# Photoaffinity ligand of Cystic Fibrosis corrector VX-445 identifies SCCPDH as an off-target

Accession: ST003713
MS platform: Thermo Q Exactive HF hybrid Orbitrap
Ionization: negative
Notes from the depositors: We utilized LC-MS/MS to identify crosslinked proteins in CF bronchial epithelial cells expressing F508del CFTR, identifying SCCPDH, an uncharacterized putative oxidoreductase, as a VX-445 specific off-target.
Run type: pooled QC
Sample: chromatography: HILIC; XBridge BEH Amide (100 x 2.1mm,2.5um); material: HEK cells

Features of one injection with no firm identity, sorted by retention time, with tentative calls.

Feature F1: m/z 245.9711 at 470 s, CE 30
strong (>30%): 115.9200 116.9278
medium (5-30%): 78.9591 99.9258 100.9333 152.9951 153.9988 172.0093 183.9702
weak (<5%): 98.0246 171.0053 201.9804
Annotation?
Reads as inorganic or metal-containing ion.

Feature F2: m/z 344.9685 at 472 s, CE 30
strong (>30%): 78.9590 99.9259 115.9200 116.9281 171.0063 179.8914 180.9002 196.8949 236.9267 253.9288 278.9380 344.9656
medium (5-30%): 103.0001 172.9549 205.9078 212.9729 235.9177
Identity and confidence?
Reads as inorganic or metal-containing ion.

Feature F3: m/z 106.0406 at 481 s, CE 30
strong (>30%): 65.0143 [C3HN2- (C2H3N lost)] 65.9985 87.9923 106.0402 [precursor]
Identity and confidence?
Tentative composition C5H4N3-.

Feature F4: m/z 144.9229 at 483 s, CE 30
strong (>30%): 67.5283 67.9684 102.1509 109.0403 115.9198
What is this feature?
Reads as metal adduct ion. This scan alone may not settle the call.

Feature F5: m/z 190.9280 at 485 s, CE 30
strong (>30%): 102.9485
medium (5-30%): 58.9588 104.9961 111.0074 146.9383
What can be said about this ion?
Reads as inorganic or metal-containing ion.

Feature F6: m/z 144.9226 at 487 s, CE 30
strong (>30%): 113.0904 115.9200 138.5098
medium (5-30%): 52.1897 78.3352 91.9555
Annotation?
Reads as metal adduct ion. This scan alone may not settle the call.

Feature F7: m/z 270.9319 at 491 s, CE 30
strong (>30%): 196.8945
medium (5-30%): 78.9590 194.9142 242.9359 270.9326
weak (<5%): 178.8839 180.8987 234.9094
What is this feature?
Reads as inorganic or metal-containing ion.

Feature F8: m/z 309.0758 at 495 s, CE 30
strong (>30%): 74.0244 [C2H4NO2- glycinate] 128.0347 [C5H6NO3- (*C(=O)CCC(N)C(=O)O)] 129.0378 [C6H9OS- (C4H8N2O6 lost)] 143.0453 [C5H7N2O3- (*NC(=O)CCC(N)C(=O)O)] 144.0493 [C6H10NOS- (C4H7NO6 lost)] 204.9887 255.0811 273.0916 275.0974 309.0770 [precursor]
medium (5-30%): 86.0248 [C3H4NO2-] 99.0565 [C4H7N2O-] 114.0600 145.0494 146.0531 162.0037 [C4H4NO6- (C6H13NOS lost)] 163.0047 211.0916 257.0866
Best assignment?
Likely gamma-Glutamylcysteine, NC(CCC(=O)NC(CS)C(=O)O)C(=O)O (C8H14N2O5S, [M+CH3COO]-). Class: Carboxylic acids and derivatives. This ion alone may not settle the call.

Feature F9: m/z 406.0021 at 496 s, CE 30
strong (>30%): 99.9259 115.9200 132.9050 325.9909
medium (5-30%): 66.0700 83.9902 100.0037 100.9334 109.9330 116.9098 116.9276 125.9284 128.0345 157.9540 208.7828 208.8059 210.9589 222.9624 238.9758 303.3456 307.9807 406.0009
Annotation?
Reads as inorganic or metal-containing ion.

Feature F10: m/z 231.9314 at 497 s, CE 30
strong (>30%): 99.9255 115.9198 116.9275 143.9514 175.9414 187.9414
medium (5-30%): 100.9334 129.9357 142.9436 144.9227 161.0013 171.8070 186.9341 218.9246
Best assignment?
Reads as inorganic or metal-containing ion.

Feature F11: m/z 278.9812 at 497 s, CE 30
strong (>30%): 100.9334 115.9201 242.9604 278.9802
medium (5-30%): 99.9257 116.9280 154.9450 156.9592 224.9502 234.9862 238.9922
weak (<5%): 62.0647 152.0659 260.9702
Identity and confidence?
Reads as inorganic or metal-containing ion.

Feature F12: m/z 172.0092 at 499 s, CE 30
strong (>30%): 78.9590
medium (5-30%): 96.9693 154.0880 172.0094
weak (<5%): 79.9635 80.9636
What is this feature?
Reads as inorganic or metal-containing ion.

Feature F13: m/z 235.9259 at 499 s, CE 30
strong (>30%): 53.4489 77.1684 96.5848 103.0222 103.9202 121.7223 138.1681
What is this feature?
Reads as inorganic or metal-containing ion. This scan alone may not settle the call.

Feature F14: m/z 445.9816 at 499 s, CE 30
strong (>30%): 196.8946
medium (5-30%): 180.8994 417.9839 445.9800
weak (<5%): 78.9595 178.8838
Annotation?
Reads as inorganic or metal-containing ion.

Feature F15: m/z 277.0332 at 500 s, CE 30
strong (>30%): 96.9696 [H2O4P- (C6H12O6 lost)]
medium (5-30%): 55.8963 78.9587 [O3P- (C6H14O7 lost)] 80.9493 96.8941 113.9253 159.8626 192.9899 [C5H6O6P- (CH8O4 lost)] 212.2226 216.9891 236.9945
Best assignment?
Composition C6H14O10P-; not identified further.
Possible structures (probability): 30% Xylitol 5-phosphate, O=P(O)(O)OCC(O)C(O)C(O)CO as [M+HCOO]-; 6% O=P(O)(O)OC(O)C(O)C(O)C(O)C(O)CO as [M-H]-; 64% something else
